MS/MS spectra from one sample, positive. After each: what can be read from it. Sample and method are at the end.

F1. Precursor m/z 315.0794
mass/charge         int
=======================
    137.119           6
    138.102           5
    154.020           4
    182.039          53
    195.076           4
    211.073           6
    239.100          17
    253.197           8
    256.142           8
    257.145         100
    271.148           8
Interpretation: Tentative composition C10H16N2NaO8+. This scan alone may not settle the call. Some main peaks are unassigned, so the spectrum may be mixed. Eluted at 197 s.

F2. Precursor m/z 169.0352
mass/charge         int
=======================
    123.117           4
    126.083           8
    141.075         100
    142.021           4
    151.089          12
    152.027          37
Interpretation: Composition C5H5N4O3+; not identified further. This scan alone may not settle the call. Some main peaks are unassigned, so the spectrum may be mixed. Eluted at 198 s.

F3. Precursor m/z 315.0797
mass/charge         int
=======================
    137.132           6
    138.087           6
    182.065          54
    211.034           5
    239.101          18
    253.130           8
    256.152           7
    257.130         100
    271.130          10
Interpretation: Composition C10H16N2NaO8+; not identified further. This scan alone may not settle the call. Some main peaks are unassigned, so the spectrum may be mixed. Eluted at 198 s.

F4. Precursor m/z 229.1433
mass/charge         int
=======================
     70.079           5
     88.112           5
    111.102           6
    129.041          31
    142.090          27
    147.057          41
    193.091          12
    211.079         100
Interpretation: Tentative composition C12H21O4+. This scan alone may not settle the call. Some main peaks are unassigned, so the spectrum may be mixed. Eluted at 198 s.

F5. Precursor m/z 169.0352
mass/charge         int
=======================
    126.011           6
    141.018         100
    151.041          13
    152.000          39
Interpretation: Likely Uric acid, O=c1[nH]c(=O)c2[nH]c(O)nc2[nH]1 (C5H4N4O3, [M+H]+). This scan alone may not settle the call. (p = 0.77). Eluted at 199 s.
Candidates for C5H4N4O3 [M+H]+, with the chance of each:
  Uric acid, O=c1[nH]c(=O)c2[nH]c(O)nc2[nH]1 (0.77)
  not listed (0.23)

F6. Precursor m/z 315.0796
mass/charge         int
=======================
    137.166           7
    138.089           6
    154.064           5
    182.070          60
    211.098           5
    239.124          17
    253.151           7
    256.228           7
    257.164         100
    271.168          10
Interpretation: Composition C10H16N2NaO8+; not identified further. This scan alone may not settle the call. Some main peaks are unassigned, so the spectrum may be mixed. Eluted at 199 s.

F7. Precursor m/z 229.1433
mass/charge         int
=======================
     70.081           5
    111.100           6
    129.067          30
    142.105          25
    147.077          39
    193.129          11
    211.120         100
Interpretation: Tentative composition C12H21O4+. This scan alone may not settle the call. Some main peaks are unassigned, so the spectrum may be mixed. Eluted at 199 s.

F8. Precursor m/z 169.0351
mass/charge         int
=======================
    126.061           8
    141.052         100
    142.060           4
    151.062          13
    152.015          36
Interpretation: Composition C5H5N4O3+; not identified further. This scan alone may not settle the call. Some main peaks are unassigned, so the spectrum may be mixed. Eluted at 200 s.

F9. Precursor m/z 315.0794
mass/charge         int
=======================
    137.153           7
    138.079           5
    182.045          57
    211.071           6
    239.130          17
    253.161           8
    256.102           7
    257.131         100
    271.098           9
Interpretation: Composition C10H16N2NaO8+; not identified further. This scan alone may not settle the call. Some main peaks are unassigned, so the spectrum may be mixed. Eluted at 200 s.

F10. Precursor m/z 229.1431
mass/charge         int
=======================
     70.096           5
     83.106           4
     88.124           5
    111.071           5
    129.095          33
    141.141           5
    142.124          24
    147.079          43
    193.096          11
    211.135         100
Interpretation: Tentative composition C12H21O4+. This scan alone may not settle the call. Some main peaks are unassigned, so the spectrum may be mixed. Eluted at 200 s.

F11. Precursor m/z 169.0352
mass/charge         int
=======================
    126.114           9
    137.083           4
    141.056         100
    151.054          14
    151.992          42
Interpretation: Tentative composition C5H5N4O3+. This scan alone may not settle the call. Some main peaks are unassigned, so the spectrum may be mixed. Eluted at 201 s.

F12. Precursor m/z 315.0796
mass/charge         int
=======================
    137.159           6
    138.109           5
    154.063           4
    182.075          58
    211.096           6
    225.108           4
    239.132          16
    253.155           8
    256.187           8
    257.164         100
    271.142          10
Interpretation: Composition C10H16N2NaO8+; not identified further. This scan alone may not settle the call. Some main peaks are unassigned, so the spectrum may be mixed. Eluted at 201 s.

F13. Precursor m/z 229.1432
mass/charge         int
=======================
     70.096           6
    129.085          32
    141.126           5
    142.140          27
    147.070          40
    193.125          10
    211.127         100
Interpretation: Tentative composition C12H21O4+. This scan alone may not settle the call. Some main peaks are unassigned, so the spectrum may be mixed. Eluted at 201 s.

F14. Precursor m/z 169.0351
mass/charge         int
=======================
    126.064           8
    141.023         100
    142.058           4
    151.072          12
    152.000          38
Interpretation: Tentative composition C5H5N4O3+. This scan alone may not settle the call. Some main peaks are unassigned, so the spectrum may be mixed. Eluted at 202 s.

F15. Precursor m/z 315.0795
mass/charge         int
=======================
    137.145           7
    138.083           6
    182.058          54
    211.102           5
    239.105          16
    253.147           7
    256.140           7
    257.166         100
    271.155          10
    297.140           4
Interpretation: Tentative composition C10H16N2NaO8+. This scan alone may not settle the call. Some main peaks are unassigned, so the spectrum may be mixed. Eluted at 202 s.

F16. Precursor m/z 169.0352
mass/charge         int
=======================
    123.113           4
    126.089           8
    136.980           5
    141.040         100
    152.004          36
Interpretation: Likely Uric acid, O=c1[nH]c(=O)c2[nH]c(O)nc2[nH]1 (C5H4N4O3, [M+H]+). This scan alone may not settle the call. (p = 0.81). Eluted at 203 s.
Candidates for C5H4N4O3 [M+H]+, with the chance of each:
  Uric acid, O=c1[nH]c(=O)c2[nH]c(O)nc2[nH]1 (0.81)
  2,4-dihydro-1H-pyrazolo[4,3-d]pyrimidine-3,5,7-trione, O=c1[nH]c(=O)c2[nH][nH]c(=O)c2[nH]1 (0.03)
  not listed (0.16)
Assigned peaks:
  141.040 C4H5N4O2+ (CO lost)

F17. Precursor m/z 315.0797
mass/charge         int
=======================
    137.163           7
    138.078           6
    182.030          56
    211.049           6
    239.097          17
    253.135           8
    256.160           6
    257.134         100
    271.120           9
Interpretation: Tentative composition C10H16N2NaO8+. This scan alone may not settle the call. Some main peaks are unassigned, so the spectrum may be mixed. Eluted at 203 s.

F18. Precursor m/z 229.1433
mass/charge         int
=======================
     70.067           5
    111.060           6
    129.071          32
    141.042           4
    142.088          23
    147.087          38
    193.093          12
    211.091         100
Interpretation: Tentative composition C12H21O4+. This scan alone may not settle the call. Some main peaks are unassigned, so the spectrum may be mixed. Eluted at 203 s.

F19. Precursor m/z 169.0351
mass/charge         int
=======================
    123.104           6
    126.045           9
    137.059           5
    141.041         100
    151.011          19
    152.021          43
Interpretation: Likely Uric acid, O=c1[nH]c(=O)c2[nH]c(O)nc2[nH]1 (C5H4N4O3, [M+H]+). This scan alone may not settle the call. (p = 0.78). Eluted at 204 s.
Candidates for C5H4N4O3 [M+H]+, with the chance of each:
  Uric acid, O=c1[nH]c(=O)c2[nH]c(O)nc2[nH]1 (0.78)
  not listed (0.22)
Assigned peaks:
  141.041 C4H5N4O2+ (CO lost)

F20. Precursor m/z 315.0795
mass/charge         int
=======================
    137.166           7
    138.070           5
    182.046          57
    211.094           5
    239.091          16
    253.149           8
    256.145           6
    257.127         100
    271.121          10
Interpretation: Tentative composition C10H16N2NaO8+. This scan alone may not settle the call. Some main peaks are unassigned, so the spectrum may be mixed. Eluted at 204 s.

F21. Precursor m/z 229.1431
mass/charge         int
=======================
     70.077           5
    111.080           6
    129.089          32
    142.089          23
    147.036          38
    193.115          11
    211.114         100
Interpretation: Tentative composition C12H21O4+. This scan alone may not settle the call. Some main peaks are unassigned, so the spectrum may be mixed. Eluted at 204 s.

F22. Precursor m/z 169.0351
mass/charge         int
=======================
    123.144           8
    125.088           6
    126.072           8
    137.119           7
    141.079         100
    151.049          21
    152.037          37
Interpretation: Composition C5H5N4O3+; not identified further. This scan alone may not settle the call. Some main peaks are unassigned, so the spectrum may be mixed. Eluted at 205 s.

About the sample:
Species: Homo sapiens
Acquired on: LTQ Orbitrap Velos (Thermo Scientific)
Sample metadata: material: maternal plasma
Title: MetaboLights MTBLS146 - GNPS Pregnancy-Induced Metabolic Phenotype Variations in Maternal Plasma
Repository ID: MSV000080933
